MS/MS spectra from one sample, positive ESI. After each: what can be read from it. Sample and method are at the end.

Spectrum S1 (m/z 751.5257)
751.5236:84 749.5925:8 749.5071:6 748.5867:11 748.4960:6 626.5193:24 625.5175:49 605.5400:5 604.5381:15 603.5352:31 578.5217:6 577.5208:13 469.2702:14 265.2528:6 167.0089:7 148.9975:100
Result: C41H77NaO8P+; most likely C41H77O8P as [M+Na]+. No structure assigned. Class: Glycerophospholipids. Retention time: 9.5 min.
Structure candidates for C41H77O8P [M+Na]+, most likely first: 30% CCCCCCCCC=CCCCCCCCC(=O)OCC(COP(=O)(O)OCC)OC(=O)CCCCCCCC=CCCCCCCCC; 7% CCCCCCCCC=CCCCCCCCC(=O)OCC(COP(=O)(OC)OC)OC(=O)CCCCCCCC=CCCCCCCCC; 63% other
Fragment ions: 751.5236 C41H77NaO8P+ (precursor); 265.2528 C18H33O+; 167.0089 C2H9NaO5P+; 148.9975 C2H7NaO4P+

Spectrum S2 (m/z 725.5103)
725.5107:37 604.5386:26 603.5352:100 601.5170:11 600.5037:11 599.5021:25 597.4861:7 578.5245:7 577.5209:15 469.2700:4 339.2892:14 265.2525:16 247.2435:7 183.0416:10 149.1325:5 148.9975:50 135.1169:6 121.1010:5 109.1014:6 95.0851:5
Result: C41H74O8P+; most likely C41H73O8P as [M+H]+. No structure assigned. A better scan would help confirm this. Retention time: 9.4 min.
Structure candidates for C41H73O8P [M+H]+, most likely first: 30% CCCCCC=CCC=CCCCCCCCC(=O)OCC(COP(=O)(O)OCC)OC(=O)CCCCCCCC=CCC=CCCCCC; 7% CCC=CCC=CCC=CCCCCCCCCCC(=O)OC(COC(=O)CCCCCCCC=CCCCCCC)COP(=O)(O)OCC; 63% other
Fragment ions: 725.5107 C41H74O8P+ (precursor); 603.5352 C39H71O4+ (loss of C2H3O4P); 601.5170 C39H69O4+ (loss of C2H5O4P); 599.5021 C39H67O4+ (loss of C2H7O4P); 577.5209 C37H69O4+ (loss of C4H5O4P); 469.2700 C25H42O6P+; 339.2892 C21H39O3+; 265.2525 C18H33O+; 247.2435 C18H31+; 183.0416 C5H12O5P+; 149.1325 C11H17+; 135.1169 C10H15+; 121.1010 C9H13+; 109.1014 C8H13+; 95.0851 C7H11+

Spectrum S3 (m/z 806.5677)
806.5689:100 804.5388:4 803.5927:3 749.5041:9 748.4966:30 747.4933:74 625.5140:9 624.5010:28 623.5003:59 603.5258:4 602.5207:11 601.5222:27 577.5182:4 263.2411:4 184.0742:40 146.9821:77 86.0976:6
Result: Ion formula probably C44H82NNaO8P+. Class: Glycerophospholipids. Retention time: 9.5 min.
Fragment ions: 806.5689 C44H82NNaO8P+ (precursor); 747.4933 C41H73NaO8P+ (loss of C3H9N); 146.9821 C2H5NaO4P+

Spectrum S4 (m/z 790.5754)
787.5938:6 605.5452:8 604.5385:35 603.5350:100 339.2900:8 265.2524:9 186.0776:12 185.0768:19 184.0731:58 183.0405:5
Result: Ion formula probably C44H82NNaO7P+. A better scan would help confirm this. Retention time: 9.4 min.
Fragment ions: 339.2900 C21H39O3+; 265.2524 C18H33O+

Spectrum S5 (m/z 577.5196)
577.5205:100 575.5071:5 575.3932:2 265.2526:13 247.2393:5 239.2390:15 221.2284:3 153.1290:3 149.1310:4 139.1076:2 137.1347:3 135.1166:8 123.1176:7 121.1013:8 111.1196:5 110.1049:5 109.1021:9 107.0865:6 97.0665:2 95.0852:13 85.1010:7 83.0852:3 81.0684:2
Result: Ion formula C37H69O4+; adduct and structure open. Retention time: 9.5 min.
Fragment ions: 577.5205 C37H69O4+ (precursor); 265.2526 C18H33O+; 135.1166 C10H15+; 123.1176 C9H15+; 121.1013 C9H13+; 109.1021 C8H13+; 107.0865 C8H11+; 95.0852 C7H11+; 85.1010 C6H13+; 83.0852 C6H11+

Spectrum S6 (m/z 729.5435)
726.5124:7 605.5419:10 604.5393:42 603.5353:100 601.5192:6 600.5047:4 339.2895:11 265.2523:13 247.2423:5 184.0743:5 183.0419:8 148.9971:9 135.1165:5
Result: C41H78O8P+; most likely C41H77O8P as [M+H]+. No structure assigned. Retention time: 9.4 min.
Structure candidates for C41H77O8P [M+H]+, most likely first: 30% CCCCCCCCC=CCCCCCCCC(=O)OCC(COP(=O)(O)OCC)OC(=O)CCCCCCCC=CCCCCCCCC; 7% CCCCCCCCC=CCCCCCCCC(=O)OCC(COP(=O)(OC)OC)OC(=O)CCCCCCCC=CCCCCCCCC; 5% CCCCCCCC=CCCCCCCCC(=O)OCC(COP(=O)(O)OCC)OC(=O)CCCCCCCC=CCCCCCCCCC; 58% other
Fragment ions: 603.5353 C39H71O4+ (loss of C2H7O4P); 601.5192 C39H69O4+ (loss of C2H9O4P); 339.2895 C21H39O3+; 265.2523 C18H33O+; 247.2423 C18H31+; 183.0419 C5H12O5P+; 135.1165 C10H15+

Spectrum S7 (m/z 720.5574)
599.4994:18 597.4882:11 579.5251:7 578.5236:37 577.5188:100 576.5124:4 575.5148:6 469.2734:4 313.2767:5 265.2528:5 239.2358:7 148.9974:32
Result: Tentatively CCCC=CCCCCCCCC(=O)OC(COC(=O)CCCCCCCCCCCCCCCCCCCC)COP(=O)(O)OCC or a related isomer (C39H75O8P, [M+NH4]+). Class: Glycerophospholipids. Retention time: 9.2 min.
Structure candidates for C39H75O8P [M+NH4]+, most likely first: 30% 1-palmitoyl-2-oleoyl-glycero-3-phosphoethanol, CCCCCCCCC=CCCCCCCCC(=O)OC(COC(=O)CCCCCCCCCCCCCCC)COP(=O)(O)OCC; 14% CCCC=CCCCCCCCC(=O)OC(COC(=O)CCCCCCCCCCCCCCCCCCCC)COP(=O)(O)OCC; 4% CCCCCCCCC=CCCCCCCCC(=O)OCC(COP(=O)(O)OCC)OC(=O)CCCCCCCCCCCCCCC; 3% CCCCCCCCC=CCCCCCCCC(=O)OC(COC(=O)CCCCCCCCCCCCCCC)COP(=O)(O)CCO; 49% other
Fragment ions: 597.4882 C32H70O7P+ (loss of C7H9NO); 577.5188 C37H69O4+ (loss of C2H10NO4P); 576.5124 C33H71NO4P+ (loss of C6H8O4); 575.5148 C34H72O4P+ (loss of C5H7NO4); 265.2528 C18H33O+; 239.2358 C16H31O+

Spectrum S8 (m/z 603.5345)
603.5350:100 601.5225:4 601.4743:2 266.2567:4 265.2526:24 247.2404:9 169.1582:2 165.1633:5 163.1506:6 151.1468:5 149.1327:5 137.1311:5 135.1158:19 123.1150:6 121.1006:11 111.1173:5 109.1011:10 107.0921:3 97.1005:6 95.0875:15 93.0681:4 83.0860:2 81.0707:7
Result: C39H71O4+; most likely C39H72O5 as [M+H-H2O]+. No structure assigned. Retention time: 9.0 min.

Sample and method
Source given for the study: food metagenome
Instrument: maXis
Material: food
Extract: ethanol-water
Method: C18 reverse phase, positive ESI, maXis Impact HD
Project: GFOP - Food - Plate1-26;28
Keywords: Food, Global FoodOmics, GFOP, Beverage
